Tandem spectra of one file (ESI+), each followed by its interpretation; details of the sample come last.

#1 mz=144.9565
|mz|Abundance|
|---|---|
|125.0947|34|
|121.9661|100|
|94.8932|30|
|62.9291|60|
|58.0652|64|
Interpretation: Reads as inorganic or metal-containing ion. Eluted at 676 s. Energy setting: 50.

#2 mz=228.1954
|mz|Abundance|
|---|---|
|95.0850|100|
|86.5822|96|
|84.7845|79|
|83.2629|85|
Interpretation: Ion formula C13H26NO2+; adduct and structure open. This scan alone may not settle the call. Some main peaks are unassigned, so the spectrum may be mixed. Eluted at 676 s. Energy setting: 50.

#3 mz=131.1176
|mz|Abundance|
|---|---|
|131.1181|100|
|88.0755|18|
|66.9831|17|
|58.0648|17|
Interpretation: C6H15N2O+; most likely C6H14N2O as [M+H]+. No structure assigned. The spectrum may be mixed. Eluted at 676 s. Energy setting: 50.
Peaks: 131.1181 precursor | 88.0755 C4H10NO+ (loss of C2H5N) | 58.0648 C3H8N+ (loss of C3H7NO)

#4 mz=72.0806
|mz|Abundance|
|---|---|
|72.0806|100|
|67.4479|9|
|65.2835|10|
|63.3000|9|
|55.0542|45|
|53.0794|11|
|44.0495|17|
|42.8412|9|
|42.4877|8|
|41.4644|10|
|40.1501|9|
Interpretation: C4H10N+; most likely C4H9N as [M+H]+. No structure assigned. Eluted at 677 s. Energy setting: 50.

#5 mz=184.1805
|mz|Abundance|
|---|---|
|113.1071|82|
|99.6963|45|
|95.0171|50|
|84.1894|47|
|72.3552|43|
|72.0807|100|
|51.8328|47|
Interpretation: Ion formula C10H22N3+; adduct and structure open. Some main peaks are unassigned, so the spectrum may be mixed. Eluted at 677 s. Energy setting: 50.

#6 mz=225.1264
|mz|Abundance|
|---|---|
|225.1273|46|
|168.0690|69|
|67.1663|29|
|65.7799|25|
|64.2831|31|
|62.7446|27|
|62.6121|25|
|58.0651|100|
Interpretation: Ion formula C8H21N2O3S+; adduct and structure open. Likely class: Organic sulfonic acids and derivatives. Eluted at 677 s. Energy setting: 50.
Peaks: 225.1273 precursor | 168.0690 C5H14NO3S+ (loss of C3H7N) | 58.0651 C3H8N+
Ranked candidates for C8H21N2O3S [M]+: 3-aminopropyl-dimethyl-(3-sulfopropyl)azanium, C[N+](C)(CCCN)CCCS(=O)(=O)O: 0.30 | none of these: 0.70

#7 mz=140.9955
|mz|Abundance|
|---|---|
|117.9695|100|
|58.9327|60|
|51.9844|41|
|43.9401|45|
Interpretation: Reads as inorganic or metal-containing ion. The spectrum may be mixed. Eluted at 677 s. Energy setting: 50.

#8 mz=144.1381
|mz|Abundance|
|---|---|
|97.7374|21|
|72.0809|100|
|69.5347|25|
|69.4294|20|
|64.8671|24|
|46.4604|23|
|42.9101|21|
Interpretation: Ion formula C8H18NO+; adduct and structure open. This scan alone may not settle the call. Some main peaks are unassigned, so the spectrum may be mixed. The spectrum may be mixed. Eluted at 677 s. Energy setting: 50.

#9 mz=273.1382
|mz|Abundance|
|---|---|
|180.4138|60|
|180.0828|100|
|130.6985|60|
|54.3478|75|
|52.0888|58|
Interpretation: Ion formula C19H17N2+; adduct and structure open. This scan alone may not settle the call. Some main peaks are unassigned, so the spectrum may be mixed. The spectrum may be mixed. Eluted at 677 s. Energy setting: 50.

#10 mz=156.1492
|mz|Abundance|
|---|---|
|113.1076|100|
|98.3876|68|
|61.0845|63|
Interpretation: Ion formula C8H18N3+; adduct and structure open. This scan alone may not settle the call. Some main peaks are unassigned, so the spectrum may be mixed. Eluted at 677 s. Energy setting: 50.

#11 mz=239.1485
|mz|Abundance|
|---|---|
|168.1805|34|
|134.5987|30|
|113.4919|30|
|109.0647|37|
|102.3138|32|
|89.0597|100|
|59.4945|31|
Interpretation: Ion formula C10H23O6+; adduct and structure open. Some main peaks are unassigned, so the spectrum may be mixed. Eluted at 677 s. Energy setting: 50.

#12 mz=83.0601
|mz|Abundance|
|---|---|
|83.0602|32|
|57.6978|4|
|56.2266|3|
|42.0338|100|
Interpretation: Ion formula C4H7N2+; adduct and structure open. This scan alone may not settle the call. Eluted at 677 s. Energy setting: 50.
Peaks: 83.0602 precursor | 42.0338 C2H4N+ (loss of C2H3N)

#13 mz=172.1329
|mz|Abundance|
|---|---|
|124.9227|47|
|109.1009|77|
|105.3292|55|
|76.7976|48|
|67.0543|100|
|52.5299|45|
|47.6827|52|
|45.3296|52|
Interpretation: Ion formula C9H18NO2+; adduct and structure open. Some main peaks are unassigned, so the spectrum may be mixed. Eluted at 678 s. Energy setting: 50.

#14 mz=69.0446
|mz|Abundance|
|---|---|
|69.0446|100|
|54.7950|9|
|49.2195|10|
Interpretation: Ion formula C3H5N2+; adduct and structure open. May be an in-source fragment. Eluted at 678 s. Energy setting: 50.

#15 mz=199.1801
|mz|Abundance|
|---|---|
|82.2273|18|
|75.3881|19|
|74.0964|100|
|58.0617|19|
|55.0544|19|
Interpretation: Ion formula C11H23N2O+; adduct and structure open. Eluted at 678 s. Energy setting: 50.
Peaks: 74.0964 C4H12N+ | 55.0544 C4H7+

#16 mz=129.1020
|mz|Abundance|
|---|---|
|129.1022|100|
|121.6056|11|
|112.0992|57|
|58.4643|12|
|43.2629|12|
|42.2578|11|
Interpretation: Ion formula C6H13N2O+; adduct and structure open. This scan alone may not settle the call. Eluted at 679 s. Energy setting: 50.
Ranked candidates for C6H12N2O [M+H]+: 1-oxido-4-aza-1-azoniabicyclo[2.2.2]octane, [O-][N+]12CCN(CC1)CC2: 0.22 | CC1=[N+]([O-])CCCN1C (in silico): 0.04 | none of these: 0.74

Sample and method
Instrument: Thermo Orbitrap Exploris 240
Run type: blank
Dataset: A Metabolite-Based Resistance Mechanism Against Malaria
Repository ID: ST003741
